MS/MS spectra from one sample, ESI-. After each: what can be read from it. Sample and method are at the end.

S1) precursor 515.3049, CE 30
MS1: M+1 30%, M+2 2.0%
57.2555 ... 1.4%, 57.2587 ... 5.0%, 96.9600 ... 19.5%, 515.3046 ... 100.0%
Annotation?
Likely formula C27H48O7S ([M-H]-, ion C27H47O7S-). Class: Steroids and steroid derivatives. This scan alone may not settle the call. Retention 12.2 min.
Ranked candidates for C27H48O7S [M-H]-: CC(CO)CCCC(C)C1CCC2C3C(O)CC4C(O)C(OS(=O)(=O)O)CCC4(C)C3CCC12C (12%); CC(CCCC(C)C1CCC2C3C(O)CC4C(O)C(O)CCC4(C)C3CCC12C)COS(=O)(=O)O (9%); CC(C)C(CCC(C)C1CC(O)C2C3CC(O)C4CC(O)CCC4(C)C3CCC12C)OS(=O)(=O)O (5%); CC(CCCC(C)C1CCC2C1(C)CCC1C3(C)CCC(O)CC3CC(O)C12O)COS(=O)(=O)O (4%); none of these (70%)
Peak formulas, by exact mass: 515.3046 C27H47O7S- (precursor); 96.9600 HO4S-

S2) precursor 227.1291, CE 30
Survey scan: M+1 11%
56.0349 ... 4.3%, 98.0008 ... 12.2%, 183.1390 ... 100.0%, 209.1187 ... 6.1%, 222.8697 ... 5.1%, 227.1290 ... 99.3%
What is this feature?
Likely formula C12H20O4 ([M-H]-, ion C12H19O4-). Retention 12.1 min.
Peak formulas, by exact mass: 227.1290 C12H19O4- (precursor); 209.1187 C12H17O3- loss of H2O; 183.1390 C11H19O2- loss of CO2; 98.0008 C4H2O3-•

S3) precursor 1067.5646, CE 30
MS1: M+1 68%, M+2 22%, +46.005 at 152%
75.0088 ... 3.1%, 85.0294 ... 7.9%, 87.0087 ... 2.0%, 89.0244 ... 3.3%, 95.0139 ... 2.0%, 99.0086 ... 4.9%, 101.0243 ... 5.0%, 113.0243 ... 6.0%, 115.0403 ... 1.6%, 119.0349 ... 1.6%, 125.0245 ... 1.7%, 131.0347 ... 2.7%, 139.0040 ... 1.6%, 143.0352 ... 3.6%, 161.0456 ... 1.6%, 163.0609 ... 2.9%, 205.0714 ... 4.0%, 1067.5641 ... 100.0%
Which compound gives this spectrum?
Tentative composition C51H87O23-. This ion alone may not settle the call. Retention 12.2 min.
Peak formulas, by exact mass: 1067.5641 C51H87O23- (precursor); 205.0714 C8H13O6-; 163.0609 C6H11O5-; 161.0456 C6H9O5-; 143.0352 C6H7O4-; 131.0347 C5H7O4-; 125.0245 C6H5O3-; 119.0349 C4H7O4-; 115.0403 C5H7O3-; 113.0243 C5H5O3-; 101.0243 C4H5O3-; 99.0086 C4H3O3-; 95.0139 C5H3O2-; 89.0244 C3H5O3-; 87.0087 C3H3O3-; 85.0294 C4H5O2-; 75.0088 C2H3O3-

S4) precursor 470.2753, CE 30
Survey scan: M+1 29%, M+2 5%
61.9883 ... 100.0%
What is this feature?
Tentative composition C24H40NO8-. This scan alone may not settle the call. Retention 12.2 min.

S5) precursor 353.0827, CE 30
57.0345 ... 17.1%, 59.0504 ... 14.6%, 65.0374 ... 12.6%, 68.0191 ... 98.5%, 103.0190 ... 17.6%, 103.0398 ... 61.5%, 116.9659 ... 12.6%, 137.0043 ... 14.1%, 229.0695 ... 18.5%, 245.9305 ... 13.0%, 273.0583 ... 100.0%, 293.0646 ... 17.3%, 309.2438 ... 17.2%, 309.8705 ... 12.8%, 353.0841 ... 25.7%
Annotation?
Small ions: 103.0398 C4H7O3-, 59.0504 C3H7O-, 57.0345 C3H5O-. Retention 12.2 min.

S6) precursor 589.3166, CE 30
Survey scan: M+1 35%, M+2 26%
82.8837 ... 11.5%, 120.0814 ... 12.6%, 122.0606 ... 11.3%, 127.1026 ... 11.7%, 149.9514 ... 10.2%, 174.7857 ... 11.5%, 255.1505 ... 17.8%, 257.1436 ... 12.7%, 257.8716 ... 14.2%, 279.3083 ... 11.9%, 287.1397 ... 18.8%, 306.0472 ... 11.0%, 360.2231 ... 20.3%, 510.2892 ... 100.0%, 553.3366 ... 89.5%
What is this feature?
Tentative composition C30H50ClO9-. This ion alone may not settle the call. Retention 12.1 min.

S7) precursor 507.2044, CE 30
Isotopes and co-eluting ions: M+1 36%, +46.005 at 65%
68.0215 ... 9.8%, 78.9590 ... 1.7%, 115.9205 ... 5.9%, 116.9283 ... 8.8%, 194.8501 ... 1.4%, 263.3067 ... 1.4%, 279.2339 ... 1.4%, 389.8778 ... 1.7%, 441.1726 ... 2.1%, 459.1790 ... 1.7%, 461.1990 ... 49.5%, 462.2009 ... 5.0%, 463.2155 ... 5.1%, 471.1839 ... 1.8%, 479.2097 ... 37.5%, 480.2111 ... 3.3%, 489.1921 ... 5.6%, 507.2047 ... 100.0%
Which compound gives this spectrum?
Neutral losses: H2O to 489.1921, CO to 479.2097, CH2O2 to 461.1990. Retention 12.2 min.

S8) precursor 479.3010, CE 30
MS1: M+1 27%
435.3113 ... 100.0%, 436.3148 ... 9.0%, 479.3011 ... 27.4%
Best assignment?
Likely formula C27H44O7 ([M-H]-, ion C27H43O7-). Retention 12.2 min.
Ranked candidates for C27H44O7 [M-H]-: CC(CCCC(C(=O)O)C(=O)O)C1CCC2C3C(O)CC4CC(O)CCC4(C)C3CC(O)C12C (in silico) (10%); none of these (90%)
Peak formulas, by exact mass: 479.3011 C27H43O7- (precursor); 435.3113 C26H43O5- loss of CO2

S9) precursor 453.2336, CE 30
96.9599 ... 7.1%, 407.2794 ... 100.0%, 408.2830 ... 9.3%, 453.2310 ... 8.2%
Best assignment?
Tentative composition C24H37O6S-. This scan alone may not settle the call. Some main peaks are unassigned, so the spectrum may be mixed. The spectrum may be mixed. Retention 12.2 min.

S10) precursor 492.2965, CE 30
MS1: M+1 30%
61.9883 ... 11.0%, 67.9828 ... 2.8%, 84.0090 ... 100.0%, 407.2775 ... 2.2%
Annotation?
Tentative composition C27H42NO7-. This ion alone may not settle the call. Retention 12.2 min.
Peak formulas, by exact mass: 84.0090 C3H2NO2-

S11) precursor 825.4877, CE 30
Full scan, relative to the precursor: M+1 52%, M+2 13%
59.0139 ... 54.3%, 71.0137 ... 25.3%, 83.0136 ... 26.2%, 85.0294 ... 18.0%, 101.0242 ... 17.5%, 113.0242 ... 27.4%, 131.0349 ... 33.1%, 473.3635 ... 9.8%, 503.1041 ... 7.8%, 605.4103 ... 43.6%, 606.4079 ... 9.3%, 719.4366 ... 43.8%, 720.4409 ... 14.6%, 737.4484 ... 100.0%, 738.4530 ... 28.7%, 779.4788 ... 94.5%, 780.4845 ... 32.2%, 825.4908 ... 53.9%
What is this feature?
Neutral losses: CH2O2 to 779.4788. Small ions: 131.0349 C5H7O4-, 113.0242 C5H5O3-, 101.0242 C4H5O3-, 85.0294 C4H5O2-, 83.0136 C4H3O2-, 71.0137 C3H3O2-, 59.0139 C2H3O2-. Often a marker: 113.0242 (hexuronic acid or hexose fragment); isomers are possible. Retention 12.1 min.

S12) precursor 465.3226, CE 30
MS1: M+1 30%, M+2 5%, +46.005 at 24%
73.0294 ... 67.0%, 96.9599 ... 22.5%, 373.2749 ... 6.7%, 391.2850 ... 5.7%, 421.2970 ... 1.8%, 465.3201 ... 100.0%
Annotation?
Tentative composition C27H45O6-. Retention 12.2 min.
Peak formulas, by exact mass: 465.3201 C27H45O6- (precursor); 391.2850 C24H39O4- loss of C3H6O2; 373.2749 C24H37O3- loss of C3H8O3; 73.0294 C3H5O2-

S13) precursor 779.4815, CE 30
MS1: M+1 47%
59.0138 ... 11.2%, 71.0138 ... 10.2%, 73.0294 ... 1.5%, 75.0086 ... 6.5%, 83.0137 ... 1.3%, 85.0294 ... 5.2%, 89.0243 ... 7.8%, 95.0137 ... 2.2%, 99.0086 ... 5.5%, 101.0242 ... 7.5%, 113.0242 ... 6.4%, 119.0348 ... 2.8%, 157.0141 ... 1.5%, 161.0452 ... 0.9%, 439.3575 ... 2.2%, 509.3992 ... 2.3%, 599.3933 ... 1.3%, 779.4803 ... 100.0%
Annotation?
Small ions: 157.0141 C6H5O5-, 113.0242 C5H5O3-, 101.0242 C4H5O3-, 99.0086 C4H3O3-, 95.0137 C5H3O2-, 89.0243 C3H5O3-, 85.0294 C4H5O2-, 83.0137 C4H3O2-, 75.0086 C2H3O3-, 73.0294 C3H5O2-, 71.0138 C3H3O2-, 59.0138 C2H3O2-. Often a marker: 113.0242 (hexuronic acid or hexose fragment), 89.0243 (lactate); isomers are possible. Retention 12.2 min.

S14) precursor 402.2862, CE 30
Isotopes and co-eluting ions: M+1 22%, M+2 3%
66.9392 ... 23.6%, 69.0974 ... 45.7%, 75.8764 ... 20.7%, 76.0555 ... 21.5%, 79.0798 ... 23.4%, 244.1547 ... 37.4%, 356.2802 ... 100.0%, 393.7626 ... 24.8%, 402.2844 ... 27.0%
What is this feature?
Tentative composition C21H40NO6-. Retention 12.1 min.

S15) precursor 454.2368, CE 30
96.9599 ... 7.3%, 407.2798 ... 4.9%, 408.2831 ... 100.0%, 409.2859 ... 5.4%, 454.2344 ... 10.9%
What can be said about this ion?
Tentative composition C24H37O6S-. What was isolated is the M+1 isotope of that ion. The spectrum may be mixed. Retention 12.2 min.

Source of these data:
MS platform: Thermo Scientific Q Exactive Plus
